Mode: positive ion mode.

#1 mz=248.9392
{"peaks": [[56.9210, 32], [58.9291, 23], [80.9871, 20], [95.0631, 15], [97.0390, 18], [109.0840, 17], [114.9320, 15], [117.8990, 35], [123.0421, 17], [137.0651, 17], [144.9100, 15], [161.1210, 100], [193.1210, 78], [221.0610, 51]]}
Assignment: Not annotated. Elutes at 5.6 min.

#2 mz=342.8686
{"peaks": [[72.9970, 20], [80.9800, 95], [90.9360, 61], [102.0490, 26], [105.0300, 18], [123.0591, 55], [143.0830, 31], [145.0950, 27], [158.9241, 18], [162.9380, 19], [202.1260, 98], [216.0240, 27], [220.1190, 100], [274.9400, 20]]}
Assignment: Reads as salt cluster ion (C3H3O6Cl2Na6+). A better scan would help confirm this. Elutes at 5.9 min.

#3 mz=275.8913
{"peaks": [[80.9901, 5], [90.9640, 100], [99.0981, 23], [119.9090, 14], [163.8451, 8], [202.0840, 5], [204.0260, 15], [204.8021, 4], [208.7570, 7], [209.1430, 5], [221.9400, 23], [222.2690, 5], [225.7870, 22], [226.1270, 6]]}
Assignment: Likely inorganic or metal-containing ion. A better scan would help confirm this. Elutes at 5.9 min.

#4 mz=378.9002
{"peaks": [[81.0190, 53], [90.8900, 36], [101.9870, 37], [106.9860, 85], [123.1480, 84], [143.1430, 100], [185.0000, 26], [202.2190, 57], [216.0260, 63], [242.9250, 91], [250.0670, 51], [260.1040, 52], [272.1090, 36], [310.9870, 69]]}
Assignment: No annotation. Elutes at 5.9 min.

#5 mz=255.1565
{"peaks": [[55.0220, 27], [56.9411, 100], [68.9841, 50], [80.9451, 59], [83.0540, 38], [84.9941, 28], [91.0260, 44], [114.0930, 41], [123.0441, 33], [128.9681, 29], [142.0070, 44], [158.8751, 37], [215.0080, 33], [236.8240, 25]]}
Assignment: No confident match or formula. Elutes at 6.0 min.

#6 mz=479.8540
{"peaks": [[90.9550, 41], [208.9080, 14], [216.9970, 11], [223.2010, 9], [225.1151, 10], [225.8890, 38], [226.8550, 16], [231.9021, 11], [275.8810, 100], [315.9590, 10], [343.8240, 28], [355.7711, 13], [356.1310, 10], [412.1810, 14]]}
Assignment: Likely inorganic or metal-containing ion. Elutes at 6.0 min.

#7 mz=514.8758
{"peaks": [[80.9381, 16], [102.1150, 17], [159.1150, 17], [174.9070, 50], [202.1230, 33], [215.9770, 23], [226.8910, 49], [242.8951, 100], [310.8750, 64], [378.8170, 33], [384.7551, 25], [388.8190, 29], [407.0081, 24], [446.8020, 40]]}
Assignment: Likely inorganic or metal-containing ion. Elutes at 5.9 min.

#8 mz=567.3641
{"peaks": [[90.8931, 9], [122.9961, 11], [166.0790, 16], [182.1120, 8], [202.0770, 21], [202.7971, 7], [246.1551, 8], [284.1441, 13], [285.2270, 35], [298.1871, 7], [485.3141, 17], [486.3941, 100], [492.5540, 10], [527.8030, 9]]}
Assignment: Ion formula probably C30H51N2O8+. This ion alone may not settle the call. Elutes at 6.1 min.

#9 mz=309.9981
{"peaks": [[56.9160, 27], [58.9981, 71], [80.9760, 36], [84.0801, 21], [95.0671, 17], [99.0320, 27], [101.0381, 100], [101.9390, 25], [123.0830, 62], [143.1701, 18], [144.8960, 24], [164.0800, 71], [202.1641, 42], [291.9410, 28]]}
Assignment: No confident match or formula. Elutes at 5.6 min.

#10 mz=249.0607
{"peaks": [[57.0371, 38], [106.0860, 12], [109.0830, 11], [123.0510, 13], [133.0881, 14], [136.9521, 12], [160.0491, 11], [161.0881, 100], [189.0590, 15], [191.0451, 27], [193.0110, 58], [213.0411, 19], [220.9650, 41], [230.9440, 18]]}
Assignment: Not annotated. Elutes at 5.9 min.

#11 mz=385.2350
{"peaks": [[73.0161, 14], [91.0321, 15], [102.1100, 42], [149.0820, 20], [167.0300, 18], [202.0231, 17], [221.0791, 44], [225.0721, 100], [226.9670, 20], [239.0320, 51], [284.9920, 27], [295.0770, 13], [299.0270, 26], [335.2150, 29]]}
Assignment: Ion formula probably C22H34NaO4+. This ion alone may not settle the call. Some main peaks are unassigned, so the spectrum may be mixed. Elutes at 5.8 min.

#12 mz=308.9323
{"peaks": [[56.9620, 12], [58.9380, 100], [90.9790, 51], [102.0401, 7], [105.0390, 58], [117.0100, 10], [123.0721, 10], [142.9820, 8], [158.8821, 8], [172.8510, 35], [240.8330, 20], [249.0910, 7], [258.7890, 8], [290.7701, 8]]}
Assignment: Likely inorganic or metal-containing ion. Elutes at 5.8 min.

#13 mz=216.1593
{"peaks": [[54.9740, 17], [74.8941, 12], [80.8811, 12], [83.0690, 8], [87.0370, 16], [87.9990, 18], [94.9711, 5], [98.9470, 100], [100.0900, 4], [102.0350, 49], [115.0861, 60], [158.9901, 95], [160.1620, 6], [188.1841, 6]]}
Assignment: Ion formula probably C11H22NO3+. Some main peaks are unassigned, so the spectrum may be mixed. Elutes at 6.0 min.

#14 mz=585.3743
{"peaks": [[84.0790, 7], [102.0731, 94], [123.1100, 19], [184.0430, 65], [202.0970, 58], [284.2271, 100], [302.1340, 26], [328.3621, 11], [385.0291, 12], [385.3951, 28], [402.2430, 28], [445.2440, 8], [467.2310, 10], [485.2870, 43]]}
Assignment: Ion formula probably C30H53N2O9+. A better scan would help confirm this. Elutes at 6.0 min.

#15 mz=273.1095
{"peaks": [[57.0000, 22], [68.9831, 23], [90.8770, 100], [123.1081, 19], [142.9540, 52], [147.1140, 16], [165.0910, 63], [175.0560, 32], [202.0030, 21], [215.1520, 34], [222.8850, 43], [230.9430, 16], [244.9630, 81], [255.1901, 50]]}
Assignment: Unknown. Elutes at 5.6 min.

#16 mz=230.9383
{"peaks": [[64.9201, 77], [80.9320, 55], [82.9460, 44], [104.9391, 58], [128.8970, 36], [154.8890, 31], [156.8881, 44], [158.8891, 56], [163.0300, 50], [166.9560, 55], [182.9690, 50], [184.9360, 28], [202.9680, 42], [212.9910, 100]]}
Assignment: Likely inorganic or metal-containing ion. Elutes at 6.0 min.

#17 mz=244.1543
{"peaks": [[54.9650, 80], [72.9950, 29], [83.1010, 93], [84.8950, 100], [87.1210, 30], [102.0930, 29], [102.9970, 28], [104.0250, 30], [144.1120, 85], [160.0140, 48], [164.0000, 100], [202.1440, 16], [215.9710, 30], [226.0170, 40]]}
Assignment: Ion formula probably C12H22NO4+. Some main peaks are unassigned, so the spectrum may be mixed. Elutes at 6.0 min.

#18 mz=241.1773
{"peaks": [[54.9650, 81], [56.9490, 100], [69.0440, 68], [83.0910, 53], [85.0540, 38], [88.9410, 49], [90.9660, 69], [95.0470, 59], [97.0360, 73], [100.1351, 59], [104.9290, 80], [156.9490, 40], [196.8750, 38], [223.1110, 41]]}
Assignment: No confident match or formula. Elutes at 5.6 min.

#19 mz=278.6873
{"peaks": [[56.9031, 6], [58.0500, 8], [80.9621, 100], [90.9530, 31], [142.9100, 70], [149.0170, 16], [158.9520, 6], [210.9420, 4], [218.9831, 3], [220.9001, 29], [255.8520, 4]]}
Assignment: Likely inorganic or metal-containing ion. Elutes at 5.7 min.

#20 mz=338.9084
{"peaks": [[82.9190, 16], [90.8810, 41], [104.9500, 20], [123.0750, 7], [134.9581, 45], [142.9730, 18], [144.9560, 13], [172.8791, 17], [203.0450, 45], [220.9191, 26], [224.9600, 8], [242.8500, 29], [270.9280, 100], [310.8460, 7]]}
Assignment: Likely inorganic or metal-containing ion. Elutes at 5.9 min.

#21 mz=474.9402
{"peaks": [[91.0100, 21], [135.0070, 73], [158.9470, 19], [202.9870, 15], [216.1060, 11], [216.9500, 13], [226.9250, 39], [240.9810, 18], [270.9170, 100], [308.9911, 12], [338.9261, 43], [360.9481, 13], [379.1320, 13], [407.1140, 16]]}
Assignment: Likely inorganic or metal-containing ion. Elutes at 6.0 min.

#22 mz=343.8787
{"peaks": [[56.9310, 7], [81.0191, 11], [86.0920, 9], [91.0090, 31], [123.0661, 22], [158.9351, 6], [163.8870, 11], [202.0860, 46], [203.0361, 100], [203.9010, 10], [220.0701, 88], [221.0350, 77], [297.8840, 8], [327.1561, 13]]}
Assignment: Unknown. Elutes at 5.6 min.

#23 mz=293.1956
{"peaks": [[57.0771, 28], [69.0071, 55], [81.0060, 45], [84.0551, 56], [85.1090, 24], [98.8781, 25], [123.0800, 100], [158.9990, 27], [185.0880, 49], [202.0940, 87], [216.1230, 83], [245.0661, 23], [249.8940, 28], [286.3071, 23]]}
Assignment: Unassigned. Elutes at 5.8 min.

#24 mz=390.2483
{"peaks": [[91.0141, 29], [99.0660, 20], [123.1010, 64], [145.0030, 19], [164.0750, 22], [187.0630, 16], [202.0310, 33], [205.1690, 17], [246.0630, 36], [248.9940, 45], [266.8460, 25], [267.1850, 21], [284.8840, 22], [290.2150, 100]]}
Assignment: No annotation. Elutes at 5.9 min.

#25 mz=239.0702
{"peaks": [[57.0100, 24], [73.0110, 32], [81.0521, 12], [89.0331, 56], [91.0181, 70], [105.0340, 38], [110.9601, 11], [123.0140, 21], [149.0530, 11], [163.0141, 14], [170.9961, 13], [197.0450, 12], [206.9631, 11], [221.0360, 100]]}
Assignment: Ion formula probably C15H11O3+. Elutes at 5.6 min.

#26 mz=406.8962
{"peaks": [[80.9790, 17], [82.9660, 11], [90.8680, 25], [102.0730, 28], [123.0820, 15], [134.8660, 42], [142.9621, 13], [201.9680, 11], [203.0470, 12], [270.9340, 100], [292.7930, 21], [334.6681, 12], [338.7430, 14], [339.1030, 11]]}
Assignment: Likely inorganic or metal-containing ion. Elutes at 5.8 min.

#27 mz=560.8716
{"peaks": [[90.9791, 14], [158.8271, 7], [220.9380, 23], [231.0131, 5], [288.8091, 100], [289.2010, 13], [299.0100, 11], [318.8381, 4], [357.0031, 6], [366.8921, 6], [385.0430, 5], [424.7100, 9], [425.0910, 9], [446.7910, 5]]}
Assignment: Likely inorganic or metal-containing ion. Elutes at 6.0 min.

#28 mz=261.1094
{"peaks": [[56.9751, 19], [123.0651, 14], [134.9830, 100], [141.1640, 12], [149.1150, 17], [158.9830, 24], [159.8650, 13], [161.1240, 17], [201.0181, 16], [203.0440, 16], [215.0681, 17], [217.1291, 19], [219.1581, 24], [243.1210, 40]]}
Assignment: Mass differences fit C2H6O to 215.0681. Elutes at 5.9 min.

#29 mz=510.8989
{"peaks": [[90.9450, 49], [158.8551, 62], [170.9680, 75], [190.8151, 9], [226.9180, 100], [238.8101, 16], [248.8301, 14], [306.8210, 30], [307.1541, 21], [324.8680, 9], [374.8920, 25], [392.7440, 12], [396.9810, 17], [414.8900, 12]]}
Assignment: Likely inorganic or metal-containing ion. Elutes at 6.0 min.

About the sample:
Organism or sample type: Homo sapiens
MS platform: Orbitrap Eclipse
Run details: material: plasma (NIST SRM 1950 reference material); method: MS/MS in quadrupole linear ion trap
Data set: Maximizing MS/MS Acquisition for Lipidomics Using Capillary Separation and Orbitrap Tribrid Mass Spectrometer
Tags: lipidomics, nanoLC, tribrid instrument
